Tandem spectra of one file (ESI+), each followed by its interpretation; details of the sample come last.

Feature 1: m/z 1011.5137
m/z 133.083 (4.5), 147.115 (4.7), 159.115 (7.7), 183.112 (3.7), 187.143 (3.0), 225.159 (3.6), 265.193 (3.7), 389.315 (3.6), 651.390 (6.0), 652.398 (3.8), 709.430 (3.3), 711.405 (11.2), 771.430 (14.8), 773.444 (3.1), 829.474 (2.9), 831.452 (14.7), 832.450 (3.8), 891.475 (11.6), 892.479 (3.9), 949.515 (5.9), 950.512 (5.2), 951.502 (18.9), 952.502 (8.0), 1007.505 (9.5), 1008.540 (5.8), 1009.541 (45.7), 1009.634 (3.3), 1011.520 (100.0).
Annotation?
Neutral losses: C6H12O6 to 831.452. Low-mass fragments fit 159.115 C12H15+, 147.115 C11H15+. Retention time: 6.9 min.

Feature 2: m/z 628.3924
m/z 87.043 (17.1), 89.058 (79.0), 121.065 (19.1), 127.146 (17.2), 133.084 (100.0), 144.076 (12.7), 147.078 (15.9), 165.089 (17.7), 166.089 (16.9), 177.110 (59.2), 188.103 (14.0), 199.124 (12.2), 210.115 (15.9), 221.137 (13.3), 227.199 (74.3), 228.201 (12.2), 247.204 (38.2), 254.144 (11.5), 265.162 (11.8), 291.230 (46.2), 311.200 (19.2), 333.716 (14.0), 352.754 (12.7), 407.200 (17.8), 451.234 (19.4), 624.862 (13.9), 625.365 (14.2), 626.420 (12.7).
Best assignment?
Low-mass fragments fit 127.146 C9H19+, 121.065 C8H9O+, 89.058 C4H9O2+, 87.043 C4H7O2+. Often a marker: 89.058 (polyethylene glycol unit); isomers are possible. Retention time: 6.3 min.

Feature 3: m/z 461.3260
m/z 111.118 (7.1), 119.080 (5.9), 145.097 (6.4), 149.078 (4.4) (C6H13O4+), 149.096 (8.5), 151.075 (5.6), 165.089 (100.0) (C10H13O2+), 166.093 (6.4), 213.159 (11.5), 215.173 (4.4), 245.149 (11.1), 253.136 (4.6), 269.203 (5.0), 309.257 (27.6), 310.258 (10.6), 319.251 (4.7), 337.254 (11.9), 355.257 (41.7) (C24H35O2+ (C4H10O3 lost)), 356.271 (6.0), 387.287 (6.5) (C25H39O3+ (C3H6O2 lost)), 388.319 (4.4), 401.240 (4.5), 405.266 (6.2), 425.337 (6.0), 427.352 (5.9), 441.342 (8.4), 443.321 (12.9), 461.327 (6.5).
Which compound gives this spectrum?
Tentatively CC(CCC(=O)OCC=CCO)C1CCC2C3CCC4CC(O)CCC4(C)C3CC(=O)C12C or a related isomer (C28H44O5, [M+H]+). A better scan would help confirm this. Estimated probability 0.52. Retention time: 6.8 min.

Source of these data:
Source: Homo sapiens
Acquired on: maXis
Study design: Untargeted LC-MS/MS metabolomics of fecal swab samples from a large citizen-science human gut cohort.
Clinical group: unhealthy (not otherwise specified)
Extract: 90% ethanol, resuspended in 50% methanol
Material: feces
Project: AmericanGut3K dataset
Keywords: Fecal
